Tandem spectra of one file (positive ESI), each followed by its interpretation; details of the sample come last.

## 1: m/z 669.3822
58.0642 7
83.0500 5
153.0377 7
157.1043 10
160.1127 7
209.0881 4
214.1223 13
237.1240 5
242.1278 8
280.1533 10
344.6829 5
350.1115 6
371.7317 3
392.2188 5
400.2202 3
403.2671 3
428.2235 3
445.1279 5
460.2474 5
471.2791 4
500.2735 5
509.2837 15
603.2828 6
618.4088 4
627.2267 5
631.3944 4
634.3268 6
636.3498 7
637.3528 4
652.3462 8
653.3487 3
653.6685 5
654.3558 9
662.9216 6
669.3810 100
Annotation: Fragments with one fitting formula: 160.1127 C11H14N+, 83.0500 C5H7O+, 58.0642 C3H8N+. Retention time: 6.1 min.

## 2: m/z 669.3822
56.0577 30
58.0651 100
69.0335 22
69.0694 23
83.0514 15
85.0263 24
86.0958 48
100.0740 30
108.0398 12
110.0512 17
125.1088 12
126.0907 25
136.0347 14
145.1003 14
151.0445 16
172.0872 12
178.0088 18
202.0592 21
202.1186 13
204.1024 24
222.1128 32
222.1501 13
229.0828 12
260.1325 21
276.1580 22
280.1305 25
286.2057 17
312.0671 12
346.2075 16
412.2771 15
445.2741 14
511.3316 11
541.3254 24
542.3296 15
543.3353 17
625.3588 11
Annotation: Fragments with one fitting formula: 145.1003 C11H13+, 86.0958 C5H12N+, 69.0694 C5H9+, 58.0651 C3H8N+. Possible markers: 86.0958 (leucine or isoleucine immonium). Retention time: 6.1 min.

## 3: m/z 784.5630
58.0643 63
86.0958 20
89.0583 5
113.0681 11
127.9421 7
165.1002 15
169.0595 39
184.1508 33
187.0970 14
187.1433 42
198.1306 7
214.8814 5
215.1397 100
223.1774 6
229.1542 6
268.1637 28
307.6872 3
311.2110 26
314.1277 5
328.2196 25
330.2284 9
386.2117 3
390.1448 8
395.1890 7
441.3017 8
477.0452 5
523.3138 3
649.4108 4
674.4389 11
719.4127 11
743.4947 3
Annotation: Fragments with one fitting formula: 86.0958 C5H12N+, 58.0643 C3H8N+. Possible markers: 86.0958 (leucine or isoleucine immonium). Retention time: 6.1 min.

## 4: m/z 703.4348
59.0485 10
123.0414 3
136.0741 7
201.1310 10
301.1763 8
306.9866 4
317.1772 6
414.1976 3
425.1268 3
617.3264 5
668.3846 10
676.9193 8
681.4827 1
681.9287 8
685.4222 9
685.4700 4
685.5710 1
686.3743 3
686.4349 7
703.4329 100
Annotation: Losses from the precursor: H2O to 685.4222. Fragments with one fitting formula: 59.0485 C3H7O+. Retention time: 6.1 min.

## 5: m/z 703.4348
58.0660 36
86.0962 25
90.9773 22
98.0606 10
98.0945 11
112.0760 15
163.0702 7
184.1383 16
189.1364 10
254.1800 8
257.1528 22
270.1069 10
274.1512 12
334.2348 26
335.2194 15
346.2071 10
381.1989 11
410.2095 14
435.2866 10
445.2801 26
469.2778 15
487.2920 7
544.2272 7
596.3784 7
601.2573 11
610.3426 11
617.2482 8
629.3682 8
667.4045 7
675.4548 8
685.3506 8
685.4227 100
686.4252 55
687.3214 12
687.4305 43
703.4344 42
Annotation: Losses from the precursor: H2O to 685.4227. Fragments with one fitting formula: 112.0760 C6H10NO+, 98.0606 C5H8NO+, 86.0962 C5H12N+, 58.0660 C3H8N+. Possible markers: 86.0962 (leucine or isoleucine immonium). Retention time: 6.1 min.

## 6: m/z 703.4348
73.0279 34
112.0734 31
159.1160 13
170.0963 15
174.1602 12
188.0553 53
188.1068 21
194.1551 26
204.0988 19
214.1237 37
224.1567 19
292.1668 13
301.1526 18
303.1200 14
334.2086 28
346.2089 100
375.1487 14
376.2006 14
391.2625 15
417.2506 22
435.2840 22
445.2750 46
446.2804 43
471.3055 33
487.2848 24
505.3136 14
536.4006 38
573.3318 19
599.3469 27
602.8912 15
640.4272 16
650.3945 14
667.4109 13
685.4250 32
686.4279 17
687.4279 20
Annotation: Losses from the precursor: H2O to 685.4250, 2 H2O to 667.4109. Fragments with one fitting formula: 174.1602 C8H20N3O+, 170.0963 C12H12N+, 159.1160 C12H15+, 73.0279 C3H5O2+. Retention time: 6.1 min.

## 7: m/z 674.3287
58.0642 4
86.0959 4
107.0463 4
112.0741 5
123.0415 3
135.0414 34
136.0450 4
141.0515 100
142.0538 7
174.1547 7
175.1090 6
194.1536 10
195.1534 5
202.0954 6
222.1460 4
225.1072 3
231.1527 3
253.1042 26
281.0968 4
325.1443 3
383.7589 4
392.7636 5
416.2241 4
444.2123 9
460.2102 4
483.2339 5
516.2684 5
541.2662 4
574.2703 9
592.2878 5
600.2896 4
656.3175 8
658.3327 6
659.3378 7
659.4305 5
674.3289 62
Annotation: Unassigned. Retention time: 6.1 min.

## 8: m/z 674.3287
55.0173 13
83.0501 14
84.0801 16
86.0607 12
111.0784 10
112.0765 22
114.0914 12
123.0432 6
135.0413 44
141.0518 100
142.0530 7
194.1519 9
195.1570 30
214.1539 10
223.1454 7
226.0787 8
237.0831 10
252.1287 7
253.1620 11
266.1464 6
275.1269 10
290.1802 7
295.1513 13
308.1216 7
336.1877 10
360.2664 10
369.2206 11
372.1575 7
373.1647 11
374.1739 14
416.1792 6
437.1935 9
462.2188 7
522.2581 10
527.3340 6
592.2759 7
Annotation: Fragments with one fitting formula: 112.0765 C6H10NO+, 86.0607 C4H8NO+, 84.0801 C5H10N+, 55.0173 C3H3O+. Possible markers: 84.0801 (lysine or pipecolate immonium). Retention time: 6.1 min.

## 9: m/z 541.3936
58.0638 21
59.0498 100 C3H7O+
69.0703 34 C5H9+
87.0433 14 C4H7O2+
121.0648 28 C8H9O+
180.1336 26
194.1545 7
195.1004 26 C11H15O3+
249.0590 12
296.8737 13
485.2603 18
Annotation: Best structure, with high confidence: PPG (9), CC(O)COC(C)COC(C)COC(C)COC(C)COC(C)COC(C)COC(C)COC(C)CO (C27H56O10, [M+H]+). This scan alone may not settle the call. Estimated probability 0.93. Retention time: 6.1 min.
Structure candidates for C27H56O10 [M+H]+, most likely first: 93% PPG (9), CC(O)COC(C)COC(C)COC(C)COC(C)COC(C)COC(C)COC(C)COC(C)CO | 7% other

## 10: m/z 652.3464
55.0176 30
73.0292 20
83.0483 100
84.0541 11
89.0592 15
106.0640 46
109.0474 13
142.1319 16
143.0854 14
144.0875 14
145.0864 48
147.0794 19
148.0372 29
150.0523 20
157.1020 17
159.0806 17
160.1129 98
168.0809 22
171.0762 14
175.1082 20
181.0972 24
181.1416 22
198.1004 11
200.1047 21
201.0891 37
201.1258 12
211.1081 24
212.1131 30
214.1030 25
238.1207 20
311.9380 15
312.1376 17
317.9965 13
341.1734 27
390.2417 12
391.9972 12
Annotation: Fragments with one fitting formula: 160.1129 C11H14N+, 157.1020 C12H13+, 145.0864 C7H13O3+, 143.0854 C11H11+, 89.0592 C4H9O2+, 73.0292 C3H5O2+, 55.0176 C3H3O+. Retention time: 6.2 min.

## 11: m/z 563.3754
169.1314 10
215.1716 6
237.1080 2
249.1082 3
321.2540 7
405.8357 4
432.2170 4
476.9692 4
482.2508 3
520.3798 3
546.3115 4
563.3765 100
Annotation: Ion formula probably C27H56NaO10+. Another ion of the same compound would help confirm this. Retention time: 6.2 min.

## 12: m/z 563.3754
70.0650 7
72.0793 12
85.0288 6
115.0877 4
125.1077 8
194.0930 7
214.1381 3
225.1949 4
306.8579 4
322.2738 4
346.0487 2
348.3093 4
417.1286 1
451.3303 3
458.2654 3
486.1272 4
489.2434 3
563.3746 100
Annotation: Fragments with one fitting formula: 125.1077 C7H13N2+, 85.0288 C4H5O2+, 70.0650 C4H8N+. Possible markers: 70.0650 (proline immonium). Retention time: 6.2 min.

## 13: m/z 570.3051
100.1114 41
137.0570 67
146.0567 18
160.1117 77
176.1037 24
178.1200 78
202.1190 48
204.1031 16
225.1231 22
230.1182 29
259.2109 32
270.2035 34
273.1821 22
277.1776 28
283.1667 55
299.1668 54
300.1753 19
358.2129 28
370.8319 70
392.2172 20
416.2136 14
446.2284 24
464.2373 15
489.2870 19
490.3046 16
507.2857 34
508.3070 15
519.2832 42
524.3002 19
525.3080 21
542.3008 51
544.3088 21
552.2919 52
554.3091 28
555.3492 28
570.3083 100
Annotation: Losses from the precursor: CH2O2 to 524.3002. Fragments with one fitting formula: 160.1117 C11H14N+, 100.1114 C6H14N+. Retention time: 6.2 min.

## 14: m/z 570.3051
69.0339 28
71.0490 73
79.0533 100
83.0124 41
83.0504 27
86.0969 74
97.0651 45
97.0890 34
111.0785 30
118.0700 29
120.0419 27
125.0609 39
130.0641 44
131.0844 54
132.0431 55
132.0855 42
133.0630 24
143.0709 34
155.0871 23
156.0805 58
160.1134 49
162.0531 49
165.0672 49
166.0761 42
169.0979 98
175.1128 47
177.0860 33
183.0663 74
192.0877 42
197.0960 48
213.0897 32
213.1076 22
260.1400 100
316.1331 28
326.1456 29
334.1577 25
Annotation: Fragments with one fitting formula: 156.0805 C11H10N+, 143.0709 C7H11O3+, 130.0641 C9H8N+, 97.0651 C6H9O+, 86.0969 C5H12N+, 83.0124 C4H3O2+, 79.0533 C6H7+, 69.0339 C4H5O+. Possible markers: 130.0641 (indole methylene), 86.0969 (leucine or isoleucine immonium). Retention time: 6.2 min.

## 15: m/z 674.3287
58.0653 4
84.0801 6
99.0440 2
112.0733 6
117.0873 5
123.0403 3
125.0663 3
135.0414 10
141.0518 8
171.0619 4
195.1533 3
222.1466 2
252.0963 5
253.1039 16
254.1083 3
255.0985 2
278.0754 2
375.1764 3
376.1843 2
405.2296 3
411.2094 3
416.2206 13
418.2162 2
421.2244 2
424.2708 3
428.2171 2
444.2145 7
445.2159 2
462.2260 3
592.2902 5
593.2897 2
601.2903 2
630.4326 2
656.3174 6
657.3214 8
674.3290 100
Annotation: Losses from the precursor: H2O to 656.3174. Fragments with one fitting formula: 84.0801 C5H10N+, 58.0653 C3H8N+. Possible markers: 84.0801 (lysine or pipecolate immonium). Retention time: 6.2 min.

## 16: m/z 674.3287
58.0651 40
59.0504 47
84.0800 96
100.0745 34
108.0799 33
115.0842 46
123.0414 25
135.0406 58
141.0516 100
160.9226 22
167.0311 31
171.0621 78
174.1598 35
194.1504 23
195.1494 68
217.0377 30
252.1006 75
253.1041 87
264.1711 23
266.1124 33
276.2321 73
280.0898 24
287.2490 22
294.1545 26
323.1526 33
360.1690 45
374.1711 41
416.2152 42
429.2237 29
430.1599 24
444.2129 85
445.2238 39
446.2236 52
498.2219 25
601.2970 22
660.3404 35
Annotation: Fragments with one fitting formula: 174.1598 C8H20N3O+, 108.0799 C7H10N+, 84.0800 C5H10N+, 58.0651 C3H8N+. Possible markers: 84.0800 (lysine or pipecolate immonium). Retention time: 6.2 min.

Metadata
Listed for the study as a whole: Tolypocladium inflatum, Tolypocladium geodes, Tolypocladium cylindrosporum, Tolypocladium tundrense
Mass spectrometer: 6545 Q-TOF LC/MS
Preparation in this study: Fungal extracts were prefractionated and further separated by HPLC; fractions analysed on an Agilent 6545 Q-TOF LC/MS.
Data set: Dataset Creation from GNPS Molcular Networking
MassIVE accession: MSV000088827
